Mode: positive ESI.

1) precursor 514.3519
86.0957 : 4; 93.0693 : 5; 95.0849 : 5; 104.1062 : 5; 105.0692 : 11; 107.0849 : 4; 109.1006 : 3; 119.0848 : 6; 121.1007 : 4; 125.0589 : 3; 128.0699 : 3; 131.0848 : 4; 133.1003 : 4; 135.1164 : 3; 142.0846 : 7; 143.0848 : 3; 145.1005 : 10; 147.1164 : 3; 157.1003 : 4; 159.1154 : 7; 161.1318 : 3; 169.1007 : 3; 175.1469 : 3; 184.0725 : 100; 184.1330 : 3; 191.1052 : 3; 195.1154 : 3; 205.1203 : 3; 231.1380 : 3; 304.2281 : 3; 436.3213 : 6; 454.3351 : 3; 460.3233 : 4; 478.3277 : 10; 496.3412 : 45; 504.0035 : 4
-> Mass differences fit H2O to 496.3412. By mass alone: 145.1005 C11H13+, 119.0848 C9H11+, 105.0692 C8H9+, 104.1062 C5H14NO+, 95.0849 C7H11+, 93.0693 C7H9+. Formula: undetermined. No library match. Retention 8.2 min.

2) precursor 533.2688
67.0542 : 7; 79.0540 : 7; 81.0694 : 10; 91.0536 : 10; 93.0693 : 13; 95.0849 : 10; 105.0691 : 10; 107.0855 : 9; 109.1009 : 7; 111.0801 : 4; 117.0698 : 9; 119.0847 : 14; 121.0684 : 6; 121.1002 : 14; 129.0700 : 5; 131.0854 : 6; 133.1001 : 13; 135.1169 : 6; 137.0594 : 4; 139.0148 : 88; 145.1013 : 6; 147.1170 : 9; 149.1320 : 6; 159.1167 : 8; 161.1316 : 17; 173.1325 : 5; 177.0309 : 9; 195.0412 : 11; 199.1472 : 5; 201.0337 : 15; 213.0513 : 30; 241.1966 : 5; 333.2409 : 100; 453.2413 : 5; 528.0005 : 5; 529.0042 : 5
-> By mass alone: 161.1316 C12H17+, 149.1320 C11H17+, 133.1001 C10H13+, 131.0854 C10H11+, 121.1002 C9H13+, 119.0847 C9H11+, 117.0698 C9H9+, 109.1009 C8H13+, 107.0855 C8H11+, 105.0691 C8H9+, 95.0849 C7H11+, 93.0693 C7H9+, 91.0536 C7H7+, 81.0694 C6H9+, 79.0540 C6H7+, 67.0542 C5H7+. Formula: undetermined. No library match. Retention 8.5 min.

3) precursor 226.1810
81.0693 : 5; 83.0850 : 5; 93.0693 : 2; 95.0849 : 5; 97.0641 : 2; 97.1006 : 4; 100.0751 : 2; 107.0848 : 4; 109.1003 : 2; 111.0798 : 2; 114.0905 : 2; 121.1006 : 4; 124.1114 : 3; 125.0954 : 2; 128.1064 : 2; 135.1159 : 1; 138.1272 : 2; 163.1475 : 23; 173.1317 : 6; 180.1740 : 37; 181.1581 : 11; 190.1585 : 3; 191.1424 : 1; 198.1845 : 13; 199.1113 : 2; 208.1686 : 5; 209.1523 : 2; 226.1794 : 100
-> Mass differences fit CO to 198.1845, CH3NO to 181.1581, CH2O2 to 180.1740. By mass alone: 163.1475 C12H19+, 124.1114 C8H14N+, 121.1006 C9H13+, 114.0905 C6H12NO+, 111.0798 C7H11O+, 107.0848 C8H11+, 100.0751 C5H10NO+, 97.1006 C7H13+, 95.0849 C7H11+, 83.0850 C6H11+, 81.0693 C6H9+. Formula: undetermined. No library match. Retention 8.1 min.

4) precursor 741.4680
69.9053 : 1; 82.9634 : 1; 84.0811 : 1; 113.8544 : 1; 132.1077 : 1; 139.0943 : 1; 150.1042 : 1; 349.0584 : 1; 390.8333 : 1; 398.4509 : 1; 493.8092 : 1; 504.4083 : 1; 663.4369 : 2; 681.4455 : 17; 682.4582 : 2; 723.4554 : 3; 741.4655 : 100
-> Mass differences fit H2O to 723.4554, C2H4O2 to 681.4455. Formula: undetermined. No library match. Retention 7.9 min.

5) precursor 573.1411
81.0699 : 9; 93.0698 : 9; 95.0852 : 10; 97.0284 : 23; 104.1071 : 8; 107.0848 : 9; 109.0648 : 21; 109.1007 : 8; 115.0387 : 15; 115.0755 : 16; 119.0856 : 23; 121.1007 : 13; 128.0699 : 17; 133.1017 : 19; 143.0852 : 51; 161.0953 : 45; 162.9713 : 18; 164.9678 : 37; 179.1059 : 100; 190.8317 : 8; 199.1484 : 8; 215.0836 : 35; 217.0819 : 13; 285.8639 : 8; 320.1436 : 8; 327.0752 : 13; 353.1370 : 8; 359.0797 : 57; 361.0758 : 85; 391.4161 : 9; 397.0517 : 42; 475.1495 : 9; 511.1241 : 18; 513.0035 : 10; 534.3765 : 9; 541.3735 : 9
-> By mass alone: 143.0852 C11H11+, 128.0699 C6H10NO2+, 121.1007 C9H13+, 115.0387 C5H7O3+, 109.1007 C8H13+, 109.0648 C7H9O+, 107.0848 C8H11+, 104.1071 C5H14NO+, 97.0284 C5H5O2+, 95.0852 C7H11+, 93.0698 C7H9+, 81.0699 C6H9+. Formula: undetermined. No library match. Retention 8.2 min.

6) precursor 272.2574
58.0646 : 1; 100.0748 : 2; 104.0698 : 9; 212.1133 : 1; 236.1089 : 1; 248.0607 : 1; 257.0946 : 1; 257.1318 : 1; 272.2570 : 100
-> C16H34NO2+; most likely C16H33NO2 as [M+H]+. No structure assigned. Confidence 0.81. Retention 8.0 min.
Peak assignments: 58.0646 C3H8N+ | 100.0748 C5H10NO+ loss of C11H24O | 104.0698 C4H10NO2+ loss of C12H24 | 272.2570 C16H34NO2+ precursor
Ranked candidates for C16H33NO2 [M+H]+: 2-(Dodecyldimethylammonio)acetate, CCCCCCCCCCCC[N+](C)(C)CC(=O)[O-]: 0.44 | dodecyl 2-(dimethylamino)acetate, CCCCCCCCCCCCOC(=O)CN(C)C: 0.04 | something else: 0.52

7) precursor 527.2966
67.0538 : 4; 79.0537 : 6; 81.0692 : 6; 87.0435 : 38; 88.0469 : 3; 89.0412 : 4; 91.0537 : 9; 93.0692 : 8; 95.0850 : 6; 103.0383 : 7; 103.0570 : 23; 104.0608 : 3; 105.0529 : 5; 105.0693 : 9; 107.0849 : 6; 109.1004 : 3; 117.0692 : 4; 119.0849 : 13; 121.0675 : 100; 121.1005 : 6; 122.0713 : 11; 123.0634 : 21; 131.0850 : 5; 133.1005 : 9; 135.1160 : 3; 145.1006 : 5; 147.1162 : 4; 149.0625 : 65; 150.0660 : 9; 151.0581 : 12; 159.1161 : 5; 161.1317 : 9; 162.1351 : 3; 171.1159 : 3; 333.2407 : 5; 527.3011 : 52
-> By mass alone: 161.1317 C12H17+, 159.1161 C12H15+, 145.1006 C11H13+, 133.1005 C10H13+, 121.1005 C9H13+, 119.0849 C9H11+, 107.0849 C8H11+, 105.0693 C8H9+, 103.0383 C4H7O3+, 95.0850 C7H11+, 93.0692 C7H9+, 91.0537 C7H7+, 87.0435 C4H7O2+, 81.0692 C6H9+, 79.0537 C6H7+. Formula: undetermined. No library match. Retention 8.4 min.

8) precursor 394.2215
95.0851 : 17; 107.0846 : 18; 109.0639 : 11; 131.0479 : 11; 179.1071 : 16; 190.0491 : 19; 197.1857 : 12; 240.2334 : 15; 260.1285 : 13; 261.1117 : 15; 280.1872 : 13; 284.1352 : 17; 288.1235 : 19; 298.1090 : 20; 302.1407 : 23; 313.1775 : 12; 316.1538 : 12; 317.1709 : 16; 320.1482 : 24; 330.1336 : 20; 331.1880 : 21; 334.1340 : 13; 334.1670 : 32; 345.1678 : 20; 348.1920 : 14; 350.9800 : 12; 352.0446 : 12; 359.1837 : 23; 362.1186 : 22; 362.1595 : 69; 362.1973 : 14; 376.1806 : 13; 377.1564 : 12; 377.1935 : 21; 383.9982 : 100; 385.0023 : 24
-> Best ion formula, uncertain: C21H32NO6+. This ion alone may not settle the call. Retention 7.6 min.

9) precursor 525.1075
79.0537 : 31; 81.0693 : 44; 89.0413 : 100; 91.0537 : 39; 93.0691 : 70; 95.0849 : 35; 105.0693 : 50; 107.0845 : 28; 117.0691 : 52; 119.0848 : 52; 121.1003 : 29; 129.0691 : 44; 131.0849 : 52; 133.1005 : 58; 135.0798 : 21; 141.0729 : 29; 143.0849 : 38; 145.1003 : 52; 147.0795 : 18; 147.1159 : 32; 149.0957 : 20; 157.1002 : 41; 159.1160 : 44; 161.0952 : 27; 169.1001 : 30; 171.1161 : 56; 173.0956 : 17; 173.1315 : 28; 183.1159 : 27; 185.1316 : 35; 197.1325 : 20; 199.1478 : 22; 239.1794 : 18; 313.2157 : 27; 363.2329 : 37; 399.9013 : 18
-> By mass alone: 173.1315 C13H17+, 171.1161 C13H15+, 169.1001 C13H13+, 159.1160 C12H15+, 157.1002 C12H13+, 149.0957 C10H13O+, 147.1159 C11H15+, 145.1003 C11H13+, 143.0849 C11H11+, 135.0798 C9H11O+, 133.1005 C10H13+, 131.0849 C10H11+, 129.0691 C10H9+, 121.1003 C9H13+, 119.0848 C9H11+, 117.0691 C9H9+, 107.0845 C8H11+, 105.0693 C8H9+, 95.0849 C7H11+, 93.0691 C7H9+, 91.0537 C7H7+, 81.0693 C6H9+, 79.0537 C6H7+. Formula: undetermined. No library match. Retention 8.1 min.

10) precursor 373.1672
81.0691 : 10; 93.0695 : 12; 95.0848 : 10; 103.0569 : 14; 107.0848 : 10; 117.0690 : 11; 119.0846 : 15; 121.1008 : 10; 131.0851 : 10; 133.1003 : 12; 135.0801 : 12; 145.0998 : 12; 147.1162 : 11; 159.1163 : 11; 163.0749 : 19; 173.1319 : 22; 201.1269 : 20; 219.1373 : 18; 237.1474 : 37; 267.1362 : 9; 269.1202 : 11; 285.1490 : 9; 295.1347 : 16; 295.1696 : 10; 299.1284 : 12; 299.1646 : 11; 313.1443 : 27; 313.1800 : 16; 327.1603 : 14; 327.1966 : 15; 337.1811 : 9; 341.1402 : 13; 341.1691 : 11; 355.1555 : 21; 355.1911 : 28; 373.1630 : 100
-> Mass differences fit H2O to 355.1555, CH4O to 341.1402, CH2O2 to 327.1603, C2H4O2 to 313.1443. By mass alone: 173.1319 C13H17+, 159.1163 C12H15+, 147.1162 C11H15+, 135.0801 C9H11O+, 133.1003 C10H13+, 131.0851 C10H11+, 121.1008 C9H13+, 119.0846 C9H11+, 117.0690 C9H9+, 107.0848 C8H11+, 95.0848 C7H11+, 93.0695 C7H9+, 81.0691 C6H9+. Formula: undetermined. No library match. Retention 7.5 min.

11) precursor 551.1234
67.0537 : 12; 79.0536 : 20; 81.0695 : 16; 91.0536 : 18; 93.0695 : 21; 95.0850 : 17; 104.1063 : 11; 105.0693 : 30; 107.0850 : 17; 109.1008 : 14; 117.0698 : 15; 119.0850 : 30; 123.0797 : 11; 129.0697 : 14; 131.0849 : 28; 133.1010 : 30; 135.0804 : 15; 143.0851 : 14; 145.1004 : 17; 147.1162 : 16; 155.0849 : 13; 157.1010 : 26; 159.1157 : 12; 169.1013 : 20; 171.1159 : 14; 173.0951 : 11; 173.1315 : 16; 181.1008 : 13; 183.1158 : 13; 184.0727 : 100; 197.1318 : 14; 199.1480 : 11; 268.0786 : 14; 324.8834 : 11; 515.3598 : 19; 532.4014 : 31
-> By mass alone: 173.1315 C13H17+, 171.1159 C13H15+, 159.1157 C12H15+, 157.1010 C12H13+, 155.0849 C12H11+, 147.1162 C11H15+, 145.1004 C11H13+, 143.0851 C11H11+, 135.0804 C9H11O+, 133.1010 C10H13+, 131.0849 C10H11+, 129.0697 C10H9+, 123.0797 C8H11O+, 119.0850 C9H11+, 117.0698 C9H9+, 109.1008 C8H13+, 107.0850 C8H11+, 105.0693 C8H9+, 104.1063 C5H14NO+, 95.0850 C7H11+, 93.0695 C7H9+, 91.0536 C7H7+, 81.0695 C6H9+, 79.0536 C6H7+, 67.0537 C5H7+. Formula: undetermined. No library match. Retention 8.5 min.

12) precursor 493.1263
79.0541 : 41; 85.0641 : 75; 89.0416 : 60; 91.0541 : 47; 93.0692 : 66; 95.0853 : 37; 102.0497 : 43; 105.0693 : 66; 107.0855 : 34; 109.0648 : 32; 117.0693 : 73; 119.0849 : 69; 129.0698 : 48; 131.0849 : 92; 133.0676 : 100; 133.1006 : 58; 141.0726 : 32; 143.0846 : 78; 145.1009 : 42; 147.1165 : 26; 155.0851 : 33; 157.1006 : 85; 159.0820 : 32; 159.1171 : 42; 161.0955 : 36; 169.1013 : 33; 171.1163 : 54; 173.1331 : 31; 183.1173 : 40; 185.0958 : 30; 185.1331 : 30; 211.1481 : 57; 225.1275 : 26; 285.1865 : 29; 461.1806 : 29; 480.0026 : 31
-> By mass alone: 171.1163 C13H15+, 157.1006 C12H13+, 155.0851 C12H11+, 147.1165 C11H15+, 145.1009 C11H13+, 143.0846 C11H11+, 133.1006 C10H13+, 131.0849 C10H11+, 129.0698 C10H9+, 119.0849 C9H11+, 117.0693 C9H9+, 109.0648 C7H9O+, 107.0855 C8H11+, 105.0693 C8H9+, 95.0853 C7H11+, 93.0692 C7H9+, 91.0541 C7H7+, 85.0641 C5H9O+, 79.0541 C6H7+. Formula: undetermined. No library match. Retention 7.5 min.

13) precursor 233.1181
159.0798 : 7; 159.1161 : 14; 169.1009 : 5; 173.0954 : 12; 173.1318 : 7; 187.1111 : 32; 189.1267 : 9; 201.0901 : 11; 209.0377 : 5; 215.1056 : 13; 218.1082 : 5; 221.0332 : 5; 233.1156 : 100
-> Mass differences fit CO2 to 189.1267, CH2O2 to 187.1111, C2H4O2 to 173.0954, CH2O2 + H2O to 169.1009. By mass alone: 173.1318 C13H17+, 169.1009 C13H13+, 159.1161 C12H15+. Formula: undetermined. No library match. Retention 7.7 min.

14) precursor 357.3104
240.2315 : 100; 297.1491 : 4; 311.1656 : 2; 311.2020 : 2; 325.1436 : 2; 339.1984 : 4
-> Best ion formula, uncertain: C20H41N2O3+. This scan alone may not settle the call. Confidence 0.90. Retention 7.8 min.
Peak assignments: 240.2315 C15H30NO+ loss of C5H11NO2

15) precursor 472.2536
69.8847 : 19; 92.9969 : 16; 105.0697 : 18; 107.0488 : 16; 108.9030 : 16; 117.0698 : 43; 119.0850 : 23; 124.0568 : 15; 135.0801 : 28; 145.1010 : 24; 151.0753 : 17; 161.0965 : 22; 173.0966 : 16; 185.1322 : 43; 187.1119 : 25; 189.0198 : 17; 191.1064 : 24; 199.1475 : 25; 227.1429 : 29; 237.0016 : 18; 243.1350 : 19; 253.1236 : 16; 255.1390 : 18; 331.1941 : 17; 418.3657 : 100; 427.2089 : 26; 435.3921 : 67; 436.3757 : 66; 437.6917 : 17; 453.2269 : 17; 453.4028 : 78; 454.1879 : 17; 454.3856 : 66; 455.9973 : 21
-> By mass alone: 145.1010 C11H13+, 135.0801 C9H11O+, 119.0850 C9H11+, 117.0698 C9H9+, 107.0488 C7H7O+, 105.0697 C8H9+. Formula: undetermined. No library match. Retention 7.2 min.

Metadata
Source given for the study: environmental samples
MS platform: LTQ Orbitrap Elite
Study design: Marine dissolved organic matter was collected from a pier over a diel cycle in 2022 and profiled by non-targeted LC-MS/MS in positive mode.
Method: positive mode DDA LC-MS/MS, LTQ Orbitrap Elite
Extract: PPL solid-phase extraction
Setting: coastal pier, diel sampling
Material: seawater dissolved organic matter
Study: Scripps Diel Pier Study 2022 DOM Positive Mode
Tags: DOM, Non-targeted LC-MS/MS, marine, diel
